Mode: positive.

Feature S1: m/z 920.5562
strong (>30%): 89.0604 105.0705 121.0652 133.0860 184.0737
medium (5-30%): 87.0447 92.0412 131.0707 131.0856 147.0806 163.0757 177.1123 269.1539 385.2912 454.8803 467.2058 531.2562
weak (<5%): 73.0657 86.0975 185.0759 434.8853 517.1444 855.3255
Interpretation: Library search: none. Formula: undetermined. Fragments with one fitting formula: 131.0856 C10H11+, 131.0707 C6H11O3+, 121.0652 C8H9O+, 105.0705 C8H9+, 89.0604 C4H9O2+, 87.0447 C4H7O2+. Possible markers: 89.0604 (polyethylene glycol unit). RT 13.8 min.

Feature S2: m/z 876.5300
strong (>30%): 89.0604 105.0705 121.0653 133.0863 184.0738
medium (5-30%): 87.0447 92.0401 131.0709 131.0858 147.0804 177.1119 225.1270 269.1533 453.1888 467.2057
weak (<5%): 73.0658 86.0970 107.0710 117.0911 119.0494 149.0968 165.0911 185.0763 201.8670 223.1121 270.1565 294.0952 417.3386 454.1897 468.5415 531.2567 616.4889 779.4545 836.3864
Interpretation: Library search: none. Formula: undetermined. Fragments with one fitting formula: 133.0863 C6H13O3+, 131.0858 C10H11+, 131.0709 C6H11O3+, 121.0653 C8H9O+, 105.0705 C8H9+, 89.0604 C4H9O2+, 87.0447 C4H7O2+. Possible markers: 133.0863 (polyethylene glycol unit), 89.0604 (polyethylene glycol unit). RT 13.8 min.

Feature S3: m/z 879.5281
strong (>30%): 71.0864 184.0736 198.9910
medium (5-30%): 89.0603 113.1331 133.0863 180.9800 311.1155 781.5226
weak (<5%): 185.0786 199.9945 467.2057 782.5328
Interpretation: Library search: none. Formula: undetermined. Fragments with one fitting formula: 133.0863 C6H13O3+, 113.1331 C8H17+, 89.0603 C4H9O2+, 71.0864 C5H11+. RT 13.8 min.

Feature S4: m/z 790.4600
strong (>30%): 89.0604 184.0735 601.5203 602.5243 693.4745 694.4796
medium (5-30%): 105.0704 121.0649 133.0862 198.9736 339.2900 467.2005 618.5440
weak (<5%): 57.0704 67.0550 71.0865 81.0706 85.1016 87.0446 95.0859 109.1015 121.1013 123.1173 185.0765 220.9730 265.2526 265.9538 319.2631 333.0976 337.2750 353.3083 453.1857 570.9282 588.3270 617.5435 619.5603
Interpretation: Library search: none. Formula: undetermined. Fragments with one fitting formula: 133.0862 C6H13O3+, 121.0649 C8H9O+, 105.0704 C8H9+, 89.0604 C4H9O2+. Possible markers: 133.0862 (polyethylene glycol unit), 89.0604 (polyethylene glycol unit). RT 13.9 min.

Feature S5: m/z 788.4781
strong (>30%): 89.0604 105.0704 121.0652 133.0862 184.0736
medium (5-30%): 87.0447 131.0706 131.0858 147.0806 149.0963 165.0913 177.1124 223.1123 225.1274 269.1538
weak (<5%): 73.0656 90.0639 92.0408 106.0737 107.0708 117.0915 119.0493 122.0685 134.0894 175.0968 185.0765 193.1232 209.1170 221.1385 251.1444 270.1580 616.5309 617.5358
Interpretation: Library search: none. Formula: undetermined. Fragments with one fitting formula: 149.0963 C10H13O+, 133.0862 C6H13O3+, 131.0858 C10H11+, 131.0706 C6H11O3+, 121.0652 C8H9O+, 105.0704 C8H9+, 89.0604 C4H9O2+, 87.0447 C4H7O2+. Possible markers: 133.0862 (polyethylene glycol unit), 89.0604 (polyethylene glycol unit). RT 13.9 min.

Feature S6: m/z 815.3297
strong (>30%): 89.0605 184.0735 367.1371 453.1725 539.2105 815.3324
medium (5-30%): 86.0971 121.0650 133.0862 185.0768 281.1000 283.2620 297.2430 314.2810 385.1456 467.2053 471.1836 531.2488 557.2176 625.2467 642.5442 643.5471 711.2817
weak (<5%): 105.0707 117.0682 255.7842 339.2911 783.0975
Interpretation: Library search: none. Formula: undetermined. Fragments with one fitting formula: 133.0862 C6H13O3+, 121.0650 C8H9O+, 89.0605 C4H9O2+, 86.0971 C5H12N+. Possible markers: 133.0862 (polyethylene glycol unit), 89.0605 (polyethylene glycol unit). RT 13.9 min.

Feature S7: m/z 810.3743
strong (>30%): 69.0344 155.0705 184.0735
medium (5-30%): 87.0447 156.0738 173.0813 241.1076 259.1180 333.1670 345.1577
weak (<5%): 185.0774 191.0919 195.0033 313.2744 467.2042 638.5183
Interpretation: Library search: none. Formula: undetermined. Fragments with one fitting formula: 155.0705 C8H11O3+, 87.0447 C4H7O2+, 69.0344 C4H5O+. RT 13.9 min.

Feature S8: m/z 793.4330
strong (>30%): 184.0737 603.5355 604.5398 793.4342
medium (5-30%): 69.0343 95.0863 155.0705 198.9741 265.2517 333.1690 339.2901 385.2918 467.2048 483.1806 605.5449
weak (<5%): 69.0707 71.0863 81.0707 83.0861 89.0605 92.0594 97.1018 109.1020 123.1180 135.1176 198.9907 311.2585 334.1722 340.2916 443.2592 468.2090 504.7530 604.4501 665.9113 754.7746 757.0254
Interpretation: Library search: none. Formula: undetermined. Fragments with one fitting formula: 155.0705 C8H11O3+, 109.1020 C8H13+, 95.0863 C7H11+, 69.0707 C5H9+, 69.0343 C4H5O+. RT 14.0 min.

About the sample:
Organism or sample type: Nostoc punctiforme
MS platform: Q Exactive
Preparation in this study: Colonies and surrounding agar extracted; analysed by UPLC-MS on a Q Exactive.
Strain: ATCC 29133 (PCC 73102)
Genotype: wild type
Title: Nostoc punctiforme ATCC 29133
